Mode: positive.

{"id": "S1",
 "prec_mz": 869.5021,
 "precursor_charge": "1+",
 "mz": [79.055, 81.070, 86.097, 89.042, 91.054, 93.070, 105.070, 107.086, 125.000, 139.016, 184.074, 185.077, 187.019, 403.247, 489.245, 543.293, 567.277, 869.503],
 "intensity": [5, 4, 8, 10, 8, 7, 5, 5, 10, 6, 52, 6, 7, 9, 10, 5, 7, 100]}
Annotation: Fragments with one fitting formula: 107.086 C8H11+, 105.070 C8H9+, 93.070 C7H9+, 91.054 C7H7+, 86.097 C5H12N+, 81.070 C6H9+, 79.055 C6H7+. No confident formula. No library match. RT 10.9 min.

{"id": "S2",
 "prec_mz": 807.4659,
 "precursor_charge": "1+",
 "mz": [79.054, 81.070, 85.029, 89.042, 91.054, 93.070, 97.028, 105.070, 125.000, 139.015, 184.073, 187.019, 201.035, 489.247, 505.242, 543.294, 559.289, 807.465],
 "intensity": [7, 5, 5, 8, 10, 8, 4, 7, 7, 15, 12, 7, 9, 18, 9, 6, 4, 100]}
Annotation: Fragments with one fitting formula: 105.070 C8H9+, 97.028 C5H5O2+, 93.070 C7H9+, 91.054 C7H7+, 85.029 C4H5O2+, 81.070 C6H9+, 79.054 C6H7+. No confident formula. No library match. RT 11.0 min.

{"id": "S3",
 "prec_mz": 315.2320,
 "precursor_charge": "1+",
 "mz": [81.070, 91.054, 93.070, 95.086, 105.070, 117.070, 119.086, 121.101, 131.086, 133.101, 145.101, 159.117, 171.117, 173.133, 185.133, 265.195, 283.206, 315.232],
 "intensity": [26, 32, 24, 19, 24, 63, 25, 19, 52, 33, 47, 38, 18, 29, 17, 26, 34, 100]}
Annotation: Precursor loses CH4O to 283.206. A weak lead: FA 20:5;O methyl ester, C21H32O3, [M+H-H2O]+. Estimated probability 0.84. RT 11.1 min.

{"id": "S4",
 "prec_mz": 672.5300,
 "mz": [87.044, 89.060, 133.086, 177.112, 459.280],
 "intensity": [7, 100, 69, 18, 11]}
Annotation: Assigned ions: 459.280 C20H43O11+, 177.112 C8H17O4+, 133.086 C6H13O3+, 89.060 C4H9O2+. Tentatively CCCCCCCCCCCCCCOCCOCCOCCOCCOCCOCCOCCOCCOCCOCCO or a related isomer (C34H70O11, [M+NH4]+). Estimated probability 0.67. RT 11.2 min.
Structure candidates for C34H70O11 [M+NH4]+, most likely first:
  CCCCCCCCCCCCCCOCCOCCOCCOCCOCCOCCOCCOCCOCCOCCO 0.67
  something else 0.33

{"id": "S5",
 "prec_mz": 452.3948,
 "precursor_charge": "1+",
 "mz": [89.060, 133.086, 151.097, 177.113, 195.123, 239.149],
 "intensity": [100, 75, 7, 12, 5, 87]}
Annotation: Fragments: 239.149 C10H23O6+, 151.097 C6H15O4+. Likely CCCCCCCCCCCCCCOCCOCCOCCOCCOCCO or a close isomer (C24H50O6, [M+NH4]+). Estimated probability 0.75. RT 11.3 min.
Structure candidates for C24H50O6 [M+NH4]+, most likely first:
  CCCCCCCCCCCCCCOCCOCCOCCOCCOCCO 0.75
  something else 0.25

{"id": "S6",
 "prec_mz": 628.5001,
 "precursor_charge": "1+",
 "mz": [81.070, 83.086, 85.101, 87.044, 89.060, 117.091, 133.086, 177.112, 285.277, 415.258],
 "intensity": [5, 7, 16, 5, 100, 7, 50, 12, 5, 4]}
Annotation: Tentatively CCCCCCCCCCCCCCOCCOCCOCCOCCOCCOCCOCCOCCOCCO or a related isomer (C32H66O10, [M+NH4]+). Estimated probability 0.69. RT 11.3 min.
Structure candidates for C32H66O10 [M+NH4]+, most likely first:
  CCCCCCCCCCCCCCOCCOCCOCCOCCOCCOCCOCCOCCOCCO 0.69
  something else 0.31

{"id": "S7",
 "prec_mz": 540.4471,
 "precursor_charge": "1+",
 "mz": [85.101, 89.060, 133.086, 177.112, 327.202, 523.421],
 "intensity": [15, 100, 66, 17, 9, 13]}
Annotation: Precursor loses NH3 to 523.421. Main product ions: 523.421 C28H59O8+, 327.202 C14H31O8+, 85.101 C6H13+. Tentatively CCCCCCCCCCCCCCOCCOCCOCCOCCOCCOCCOCCO or a related isomer (C28H58O8, [M+NH4]+). Likely class: Organooxygen compounds. Estimated probability 0.52. RT 11.3 min.
Structure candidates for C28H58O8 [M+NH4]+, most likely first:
  CCCCCCCCCCCCCCOCCOCCOCCOCCOCCOCCOCCO 0.52
  something else 0.48

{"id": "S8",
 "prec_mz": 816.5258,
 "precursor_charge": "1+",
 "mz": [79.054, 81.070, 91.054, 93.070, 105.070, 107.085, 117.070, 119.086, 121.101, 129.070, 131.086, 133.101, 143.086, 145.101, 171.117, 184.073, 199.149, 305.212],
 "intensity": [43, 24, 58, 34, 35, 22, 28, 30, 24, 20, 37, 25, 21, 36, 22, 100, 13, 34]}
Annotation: Fragments with one fitting formula: 145.101 C11H13+, 131.086 C10H11+, 119.086 C9H11+, 117.070 C9H9+, 105.070 C8H9+, 93.070 C7H9+, 91.054 C7H7+, 79.054 C6H7+. No confident formula. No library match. RT 11.4 min.

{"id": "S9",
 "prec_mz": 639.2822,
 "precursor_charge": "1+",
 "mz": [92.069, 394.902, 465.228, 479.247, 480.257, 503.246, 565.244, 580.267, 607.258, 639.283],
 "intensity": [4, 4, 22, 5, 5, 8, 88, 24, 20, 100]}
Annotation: Main product ions: 607.258 C35H35N4O6+, 565.244 C33H33N4O5+, 503.246 C32H31N4O2+, 479.247 C35H31N2+. Ion formula probably C36H39N4O7+. Estimated probability 0.61. RT 11.4 min.

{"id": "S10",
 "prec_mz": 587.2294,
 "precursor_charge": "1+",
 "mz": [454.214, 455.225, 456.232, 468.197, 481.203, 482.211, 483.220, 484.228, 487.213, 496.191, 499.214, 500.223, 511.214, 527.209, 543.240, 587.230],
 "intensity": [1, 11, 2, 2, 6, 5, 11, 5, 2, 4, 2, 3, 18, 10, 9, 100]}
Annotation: Precursor loses CO2 to 543.240, C2H4O2 to 527.209. Likely formula C35H30N4O5 ([M+H]+, ion C35H31N4O5+). Estimated probability 0.74. RT 11.5 min.
Structure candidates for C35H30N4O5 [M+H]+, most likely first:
  C=CC1=C(C)c2cc3[nH]c(c(C=CC(=O)O)c3C)c3c4nc(cc5[nH]c(cc1n2)c(C)c5C=C)C(C)=C4C(=O)C3C(=O)OC 0.44
  something else 0.56

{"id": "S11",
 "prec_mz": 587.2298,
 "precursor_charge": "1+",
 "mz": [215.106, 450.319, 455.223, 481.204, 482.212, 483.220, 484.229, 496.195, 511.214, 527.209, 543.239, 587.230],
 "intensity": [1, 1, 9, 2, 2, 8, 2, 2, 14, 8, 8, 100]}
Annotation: Precursor loses CO2 to 543.239, C2H4O2 to 527.209. Likely formula C35H30N4O5 ([M+H]+, ion C35H31N4O5+). Estimated probability 0.73. RT 11.6 min.
Structure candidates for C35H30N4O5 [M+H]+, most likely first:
  C=CC1=C(C)c2cc3[nH]c(c(C=CC(=O)O)c3C)c3c4nc(cc5[nH]c(cc1n2)c(C)c5C=C)C(C)=C4C(=O)C3C(=O)OC 0.44
  something else 0.56

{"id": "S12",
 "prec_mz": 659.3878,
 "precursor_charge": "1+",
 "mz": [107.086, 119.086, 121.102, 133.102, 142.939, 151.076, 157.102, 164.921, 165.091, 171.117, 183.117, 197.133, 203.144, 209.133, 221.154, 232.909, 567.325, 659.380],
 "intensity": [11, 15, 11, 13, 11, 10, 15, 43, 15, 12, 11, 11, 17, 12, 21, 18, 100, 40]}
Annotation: Fragments with one fitting formula: 171.117 C13H15+, 165.091 C10H13O2+, 157.102 C12H13+, 133.102 C10H13+, 121.102 C9H13+, 119.086 C9H11+, 107.086 C8H11+. No confident formula. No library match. RT 11.9 min.

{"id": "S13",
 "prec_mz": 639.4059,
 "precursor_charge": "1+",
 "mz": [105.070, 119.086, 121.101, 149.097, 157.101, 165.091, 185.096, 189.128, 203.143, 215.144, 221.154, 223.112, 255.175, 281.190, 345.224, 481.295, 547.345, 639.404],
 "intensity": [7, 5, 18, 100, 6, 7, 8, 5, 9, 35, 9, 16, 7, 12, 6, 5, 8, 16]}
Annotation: Fragments: 215.144 C15H19O+, 149.097 C10H13O+, 121.101 C9H13+. Ion formula probably C42H55O5+. Estimated probability 0.58. RT 12.0 min.

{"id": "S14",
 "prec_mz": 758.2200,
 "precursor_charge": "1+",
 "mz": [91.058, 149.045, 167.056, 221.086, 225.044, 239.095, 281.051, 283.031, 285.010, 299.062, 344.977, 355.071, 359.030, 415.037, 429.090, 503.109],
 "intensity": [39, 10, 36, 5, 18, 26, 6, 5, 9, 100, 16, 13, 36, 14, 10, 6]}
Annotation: Reads as siloxane background ion. Estimated probability 0.95. RT 12.0 min.

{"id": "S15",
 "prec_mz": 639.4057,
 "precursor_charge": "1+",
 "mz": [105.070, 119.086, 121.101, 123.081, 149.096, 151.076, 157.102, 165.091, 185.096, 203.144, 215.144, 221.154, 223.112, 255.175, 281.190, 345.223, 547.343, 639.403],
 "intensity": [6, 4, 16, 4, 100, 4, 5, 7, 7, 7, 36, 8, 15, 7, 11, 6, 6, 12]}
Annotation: Ion formula probably C42H55O5+. Estimated probability 0.58. RT 12.1 min.

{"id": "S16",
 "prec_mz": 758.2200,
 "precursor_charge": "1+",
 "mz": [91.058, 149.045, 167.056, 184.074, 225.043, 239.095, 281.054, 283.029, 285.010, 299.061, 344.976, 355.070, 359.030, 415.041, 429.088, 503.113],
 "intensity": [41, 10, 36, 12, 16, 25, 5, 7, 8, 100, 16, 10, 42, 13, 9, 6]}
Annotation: Reads as siloxane background ion. Estimated probability 0.95. RT 12.1 min.

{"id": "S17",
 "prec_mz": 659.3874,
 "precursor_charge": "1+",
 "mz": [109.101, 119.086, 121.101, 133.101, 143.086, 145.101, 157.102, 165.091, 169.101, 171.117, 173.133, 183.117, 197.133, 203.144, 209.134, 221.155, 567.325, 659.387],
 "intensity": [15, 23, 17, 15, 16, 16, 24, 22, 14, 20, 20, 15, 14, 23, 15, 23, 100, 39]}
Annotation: Fragments with one fitting formula: 173.133 C13H17+, 171.117 C13H15+, 157.102 C12H13+, 145.101 C11H13+, 143.086 C11H11+, 133.101 C10H13+, 121.101 C9H13+, 119.086 C9H11+. No confident formula. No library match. RT 12.2 min.

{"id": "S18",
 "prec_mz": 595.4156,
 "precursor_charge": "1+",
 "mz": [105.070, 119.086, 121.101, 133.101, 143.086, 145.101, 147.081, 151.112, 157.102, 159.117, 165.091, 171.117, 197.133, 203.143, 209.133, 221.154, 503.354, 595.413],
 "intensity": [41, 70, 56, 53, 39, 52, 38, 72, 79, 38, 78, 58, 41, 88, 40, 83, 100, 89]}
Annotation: Fragments with one fitting formula: 171.117 C13H15+, 165.091 C10H13O2+, 157.102 C12H13+, 151.112 C10H15O+, 145.101 C11H13+, 133.101 C10H13+, 121.101 C9H13+, 119.086 C9H11+. Tentative formulas, best first: C41H55O3+ (100% of fragment height). Top candidate: [M+H]+ of C41H54O3. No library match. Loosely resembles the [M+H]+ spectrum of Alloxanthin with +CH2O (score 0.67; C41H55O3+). RT 12.2 min.

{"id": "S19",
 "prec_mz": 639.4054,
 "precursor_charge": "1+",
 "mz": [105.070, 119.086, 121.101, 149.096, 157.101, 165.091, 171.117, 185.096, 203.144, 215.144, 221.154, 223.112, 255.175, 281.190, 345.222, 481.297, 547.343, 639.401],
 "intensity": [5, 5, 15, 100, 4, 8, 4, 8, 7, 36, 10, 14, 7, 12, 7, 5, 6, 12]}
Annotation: Assigned ions: 223.112 C16H15O+, 215.144 C15H19O+, 149.096 C10H13O+, 121.101 C9H13+. Ion formula probably C42H55O5+. Estimated probability 0.58. RT 12.2 min.

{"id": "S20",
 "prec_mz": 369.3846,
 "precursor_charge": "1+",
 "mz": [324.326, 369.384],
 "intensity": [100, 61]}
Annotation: Precursor loses C2H7N to 324.326. Tentatively Stearamidopropyl dimethylamine, CCCCCCCCCCCCCCCCCC(=O)NCCCN(C)C or a related isomer (C23H48N2O, [M+H]+). Estimated probability 0.68. RT 12.2 min.
Structure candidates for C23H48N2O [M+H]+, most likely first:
  Stearamidopropyl dimethylamine, CCCCCCCCCCCCCCCCCC(=O)NCCCN(C)C 0.68
  something else 0.32

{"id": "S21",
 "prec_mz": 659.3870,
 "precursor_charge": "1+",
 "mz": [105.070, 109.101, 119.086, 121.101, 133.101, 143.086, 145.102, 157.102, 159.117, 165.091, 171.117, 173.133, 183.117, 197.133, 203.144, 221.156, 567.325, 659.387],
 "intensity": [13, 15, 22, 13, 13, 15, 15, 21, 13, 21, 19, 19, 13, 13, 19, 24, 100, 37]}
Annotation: Fragments with one fitting formula: 173.133 C13H17+, 171.117 C13H15+, 157.102 C12H13+, 145.102 C11H13+, 143.086 C11H11+, 133.101 C10H13+, 119.086 C9H11+, 109.101 C8H13+. No confident formula. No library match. RT 12.2 min.

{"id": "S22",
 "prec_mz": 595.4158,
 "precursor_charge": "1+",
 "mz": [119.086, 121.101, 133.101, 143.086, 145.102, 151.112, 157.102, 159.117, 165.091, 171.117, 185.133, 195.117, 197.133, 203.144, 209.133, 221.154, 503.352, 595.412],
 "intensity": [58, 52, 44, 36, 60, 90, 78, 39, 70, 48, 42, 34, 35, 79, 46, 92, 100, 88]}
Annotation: Fragments with one fitting formula: 171.117 C13H15+, 159.117 C12H15+, 157.102 C12H13+, 151.112 C10H15O+, 145.102 C11H13+, 133.101 C10H13+, 121.101 C9H13+, 119.086 C9H11+. Tentative formulas, best first: C41H55O3+ (100% of fragment height). Top candidate: [M+H]+ of C41H54O3. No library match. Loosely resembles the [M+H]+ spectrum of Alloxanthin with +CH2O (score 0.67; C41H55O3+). RT 12.3 min.

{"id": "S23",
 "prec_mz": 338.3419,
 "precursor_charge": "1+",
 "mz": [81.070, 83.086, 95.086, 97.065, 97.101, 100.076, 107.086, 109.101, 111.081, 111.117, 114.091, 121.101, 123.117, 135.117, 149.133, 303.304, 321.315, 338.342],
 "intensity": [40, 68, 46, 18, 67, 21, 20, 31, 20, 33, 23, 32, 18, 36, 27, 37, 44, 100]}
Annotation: Precursor loses NH3 to 321.315, H2O + NH3 to 303.304. Peaks explained: 97.101 C7H13+, 83.086 C6H11+. Likely formula C22H43NO ([M+H]+, ion C22H44NO+). Estimated probability 0.98. RT 12.3 min.

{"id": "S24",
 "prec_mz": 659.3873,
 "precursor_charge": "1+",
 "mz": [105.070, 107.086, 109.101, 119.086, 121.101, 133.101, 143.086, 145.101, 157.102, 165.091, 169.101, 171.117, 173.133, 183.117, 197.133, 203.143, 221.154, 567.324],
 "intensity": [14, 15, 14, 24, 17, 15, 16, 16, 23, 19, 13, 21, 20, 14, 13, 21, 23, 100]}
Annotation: Fragments with one fitting formula: 173.133 C13H17+, 171.117 C13H15+, 157.102 C12H13+, 145.101 C11H13+, 143.086 C11H11+, 121.101 C9H13+, 119.086 C9H11+, 107.086 C8H11+. Tentative formulas, best first: C31H55N4O11+ (100% of fragment height); C41H56O5P+ (100% of fragment height). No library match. RT 12.3 min.

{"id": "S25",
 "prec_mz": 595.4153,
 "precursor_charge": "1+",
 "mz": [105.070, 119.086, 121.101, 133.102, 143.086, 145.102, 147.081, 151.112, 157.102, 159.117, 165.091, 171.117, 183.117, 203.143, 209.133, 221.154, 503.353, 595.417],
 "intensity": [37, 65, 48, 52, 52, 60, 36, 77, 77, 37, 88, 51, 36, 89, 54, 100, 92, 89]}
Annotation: Tentative formulas, best first: C41H55O3+ (100% of fragment height). Top candidate: [M+H]+ of C41H54O3. Assuming C41H55O3+: main product ions: 503.353 C34H47O3+, 221.154 C14H21O2+, 203.143 C14H19O+. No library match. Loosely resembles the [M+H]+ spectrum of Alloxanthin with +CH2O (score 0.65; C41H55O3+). RT 12.4 min.

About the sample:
Sample origin: Pseudo-nitzschia delicatissima
Instrument: Q-Exactive
Material: culture dissolved organic matter
Extract: unfiltered
Dataset: Pseudonitzschia Metabolomes
Tags: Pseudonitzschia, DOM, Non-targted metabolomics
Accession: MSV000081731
